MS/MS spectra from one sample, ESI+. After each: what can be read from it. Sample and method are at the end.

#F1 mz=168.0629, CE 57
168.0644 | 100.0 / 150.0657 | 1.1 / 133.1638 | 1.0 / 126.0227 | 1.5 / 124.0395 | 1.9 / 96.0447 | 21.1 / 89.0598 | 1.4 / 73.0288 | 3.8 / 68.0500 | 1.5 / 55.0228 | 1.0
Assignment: Ion formula probably C6H11NNaO3+. This ion alone may not settle the call. RT = 154 s.
Fragment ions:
168.0644 C6H11NNaO3+ (precursor)
96.0447 C5H6NO+
89.0598 C4H9O2+
73.0288 C3H5O2+
68.0500 C4H6N+

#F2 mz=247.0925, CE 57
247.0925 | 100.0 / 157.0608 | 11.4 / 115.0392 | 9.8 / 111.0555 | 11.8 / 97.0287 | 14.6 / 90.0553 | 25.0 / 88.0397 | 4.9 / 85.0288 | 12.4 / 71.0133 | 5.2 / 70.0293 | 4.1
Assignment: Likely 5,6-Dihydrouridine, O=C1CCN(C2OC(CO)C(O)C2O)C(=O)N1 (C9H14N2O6, [M+H]+). RT = 160 s.
Ranked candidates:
5,6-Dihydrouridine, O=C1CCN(C2OC(CO)C(O)C2O)C(=O)N1 as [M+H]+ 0.70
CC(NC(=O)NC1OC(CO)C(O)C1O)C(=O)O as [M+H-H2O]+ 0.19
not listed 0.11
Fragment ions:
247.0925 C9H15N2O6+ (precursor)
157.0608 C6H9N2O3+
115.0392 C5H7O3+
111.0555 C5H7N2O+
97.0287 C5H5O2+
90.0553 C3H8NO2+
88.0397 C3H6NO2+
85.0288 C4H5O2+
71.0133 C3H3O2+
70.0293 C3H4NO+

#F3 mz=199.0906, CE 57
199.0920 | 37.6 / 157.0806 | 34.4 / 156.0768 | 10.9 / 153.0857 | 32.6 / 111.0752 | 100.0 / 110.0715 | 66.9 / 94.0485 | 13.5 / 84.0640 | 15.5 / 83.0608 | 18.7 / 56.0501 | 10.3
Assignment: Ion formula C8H12N3O3+; adduct and structure open. What was isolated is the M+1 isotope of that ion. RT = 161 s

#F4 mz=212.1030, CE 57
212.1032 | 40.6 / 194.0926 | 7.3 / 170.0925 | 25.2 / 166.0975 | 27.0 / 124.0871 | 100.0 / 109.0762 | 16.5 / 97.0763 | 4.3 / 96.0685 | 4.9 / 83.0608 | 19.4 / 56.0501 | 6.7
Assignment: [M+H]+ of C9H13N3O3; best candidate, uncertain: N-Acetyl-1-methyl-histidine, CC(=O)NC(Cc1cn(C)cn1)C(=O)O. Likely class: Carboxylic acids and derivatives. RT = 156 s.
Ranked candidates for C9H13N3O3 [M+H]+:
N-Acetyl-1-methyl-histidine, CC(=O)NC(Cc1cn(C)cn1)C(=O)O 0.54
N-Acetyl-3-methylhistidine, CC(=O)NC(Cc1cncn1C)C(=O)O 0.05
not listed 0.41
Fragment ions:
212.1032 C9H14N3O3+ (precursor)
194.0926 C9H12N3O2+
170.0925 C7H12N3O2+
166.0975 C8H12N3O+
124.0871 C6H10N3+
109.0762 C6H9N2+
97.0763 C5H9N2+
83.0608 C4H7N2+
56.0501 C3H6N+

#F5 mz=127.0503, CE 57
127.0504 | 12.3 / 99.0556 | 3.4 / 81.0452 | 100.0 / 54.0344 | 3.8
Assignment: [M+H]+ of C5H6N2O2; best candidate, uncertain: 4-imidazoleacetic acid, O=C(O)Cc1cnc[nH]1. Likely class: Azoles. RT = 157 s.
Ranked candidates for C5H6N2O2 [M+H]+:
4-imidazoleacetic acid, O=C(O)Cc1cnc[nH]1 0.56
4,5-dihydropyrimidine-4-carboxylic acid, O=C(O)C1CC=NC=N1 0.12
not listed 0.32
Fragment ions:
127.0504 C5H7N2O2+ (precursor)
81.0452 C4H5N2+

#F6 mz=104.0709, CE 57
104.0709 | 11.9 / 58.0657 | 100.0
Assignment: Ion formula C4H10NO2+; adduct and structure open. A better scan would help confirm this. RT = 153 s.
Ranked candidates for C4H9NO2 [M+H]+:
Dimethylglycine, CN(C)CC(=O)O 0.27
N-Ethylglycine, CCNCC(=O)O 0.06
3-amino-1-hydroxybutan-2-one, CC(N)C(=O)CO 0.04
not listed 0.63
Fragment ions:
104.0709 C4H10NO2+ (precursor)
58.0657 C3H8N+

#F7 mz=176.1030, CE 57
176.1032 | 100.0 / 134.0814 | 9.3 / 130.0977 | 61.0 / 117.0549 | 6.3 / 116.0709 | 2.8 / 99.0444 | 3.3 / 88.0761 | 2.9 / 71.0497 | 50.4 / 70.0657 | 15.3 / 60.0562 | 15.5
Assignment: [M+H]+ of C6H13N3O3; best candidate, uncertain: 5-Guanidino-2-hydroxypentanoic acid, N=C(N)NCCCC(O)C(=O)O. RT = 159 s.
Ranked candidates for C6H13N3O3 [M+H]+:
5-Guanidino-2-hydroxypentanoic acid, N=C(N)NCCCC(O)C(=O)O 0.61
not listed 0.39
Fragment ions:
176.1032 C6H14N3O3+ (precursor)
134.0814 C5H12NO3+
130.0977 C5H12N3O+
117.0549 C5H9O3+
116.0709 C5H10NO2+
99.0444 C5H7O2+
88.0761 C4H10NO+
71.0497 C4H7O+
70.0657 C4H8N+

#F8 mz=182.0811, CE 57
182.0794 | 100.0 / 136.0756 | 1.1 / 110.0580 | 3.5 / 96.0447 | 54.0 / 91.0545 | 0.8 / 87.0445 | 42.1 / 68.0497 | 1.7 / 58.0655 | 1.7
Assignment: Low-mass fragments fit 96.0447 C5H6NO+, 87.0445 C4H7O2+. No formula scored well. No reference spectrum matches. RT = 154 s

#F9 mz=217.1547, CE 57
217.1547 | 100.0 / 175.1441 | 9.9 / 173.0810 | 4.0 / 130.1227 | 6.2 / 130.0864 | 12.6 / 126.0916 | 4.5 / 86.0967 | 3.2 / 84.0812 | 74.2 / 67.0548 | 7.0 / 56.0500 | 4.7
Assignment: [M+H]+ of C10H20N2O3; best candidate, uncertain: N2-acetyl,N6,N6-dimethyllysine, CC(=O)NC(CCCCN(C)C)C(=O)O. Likely class: Carboxylic acids and derivatives. RT = 155 s.
Ranked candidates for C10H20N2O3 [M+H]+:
N2-acetyl,N6,N6-dimethyllysine, CC(=O)NC(CCCCN(C)C)C(=O)O 0.69
not listed 0.31
Fragment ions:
217.1547 C10H21N2O3+ (precursor)
175.1441 C8H19N2O2+
130.1227 C7H16NO+
130.0864 C6H12NO2+
126.0916 C7H12NO+
86.0967 C5H12N+
84.0812 C5H10N+
67.0548 C5H7+
56.0500 C3H6N+

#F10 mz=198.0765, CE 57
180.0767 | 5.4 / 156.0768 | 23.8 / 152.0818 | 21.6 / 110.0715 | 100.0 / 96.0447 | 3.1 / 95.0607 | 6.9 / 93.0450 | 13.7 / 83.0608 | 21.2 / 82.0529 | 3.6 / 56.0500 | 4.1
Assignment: Ion formula C9H12NO4+; adduct and structure open. May be an in-source fragment. The spectrum may be mixed. RT = 161 s

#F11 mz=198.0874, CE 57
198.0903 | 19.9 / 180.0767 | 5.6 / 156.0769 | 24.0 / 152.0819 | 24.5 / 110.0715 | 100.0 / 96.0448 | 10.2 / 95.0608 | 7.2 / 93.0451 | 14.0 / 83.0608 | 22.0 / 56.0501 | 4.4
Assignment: Likely N-Acetylhistidine, CC(=O)NC(Cc1cnc[nH]1)C(=O)O (C8H11N3O3, [M+H]+). Likely class: Carboxylic acids and derivatives. The spectrum may be mixed. RT = 160 s.
Ranked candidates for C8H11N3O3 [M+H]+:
N-Acetylhistidine, CC(=O)NC(Cc1cnc[nH]1)C(=O)O 0.85
not listed 0.15
Fragment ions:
180.0767 C8H10N3O2+
156.0769 C6H10N3O2+
152.0819 C7H10N3O+
110.0715 C5H8N3+ histidine immonium
96.0448 C5H6NO+
95.0608 C5H7N2+
93.0451 C5H5N2+
83.0608 C4H7N2+
56.0501 C3H6N+

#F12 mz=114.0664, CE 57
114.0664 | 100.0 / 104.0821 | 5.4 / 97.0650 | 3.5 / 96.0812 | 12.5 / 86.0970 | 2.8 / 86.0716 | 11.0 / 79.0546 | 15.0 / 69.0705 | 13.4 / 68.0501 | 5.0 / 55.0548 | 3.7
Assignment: Ion formula C4H8N3O+; adduct and structure open. A better scan would help confirm this. RT = 159 s

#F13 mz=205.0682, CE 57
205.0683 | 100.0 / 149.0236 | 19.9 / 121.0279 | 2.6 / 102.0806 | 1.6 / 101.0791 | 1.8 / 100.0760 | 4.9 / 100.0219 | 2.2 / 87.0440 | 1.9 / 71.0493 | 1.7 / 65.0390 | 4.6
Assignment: Low-mass fragments fit 100.0760 C5H10NO+, 65.0390 C5H5+. No formula scored well. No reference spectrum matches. RT = 153 s

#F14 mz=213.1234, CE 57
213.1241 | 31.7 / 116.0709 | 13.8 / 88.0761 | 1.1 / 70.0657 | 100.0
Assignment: [M+H]+ of C10H16N2O3; a weak lead is Pro-Pro, O=C(O)C1CCCN1C(=O)C1CCCN1 or something close to it. RT = 159 s.
Ranked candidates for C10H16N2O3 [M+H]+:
Pro-Pro, O=C(O)C1CCCN1C(=O)C1CCCN1 0.61
not listed 0.39
Fragment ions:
213.1241 C10H17N2O3+ (precursor)
116.0709 C5H10NO2+
70.0657 C4H8N+

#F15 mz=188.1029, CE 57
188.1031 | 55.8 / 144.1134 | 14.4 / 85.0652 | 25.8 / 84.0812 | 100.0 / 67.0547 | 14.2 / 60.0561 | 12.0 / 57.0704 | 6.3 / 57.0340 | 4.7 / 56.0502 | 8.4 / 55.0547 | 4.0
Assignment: Ion C7H14N3O3+, likely [M+H]+ of C7H13N3O3; structure open. RT = 155 s.
Ranked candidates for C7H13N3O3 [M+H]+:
6-(diaminomethylideneamino)-2-oxohexanoic acid, NC(N)=NCCCCC(=O)C(=O)O 0.37
5-guanidino-3-methyl-2-oxopentanoic acid, CC(CCNC(=N)N)C(=O)C(=O)O 0.10
not listed 0.53
Fragment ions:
188.1031 C7H14N3O3+ (precursor)
144.1134 C6H14N3O+
85.0652 C5H9O+
84.0812 C5H10N+
67.0547 C5H7+
57.0704 C4H9+
57.0340 C3H5O+
56.0502 C3H6N+

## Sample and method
MS platform: Thermo Q Exactive HF hybrid Orbitrap
Medium: Brain Heart Infusion
Run type: medium control
Material: bacterial growth medium
Run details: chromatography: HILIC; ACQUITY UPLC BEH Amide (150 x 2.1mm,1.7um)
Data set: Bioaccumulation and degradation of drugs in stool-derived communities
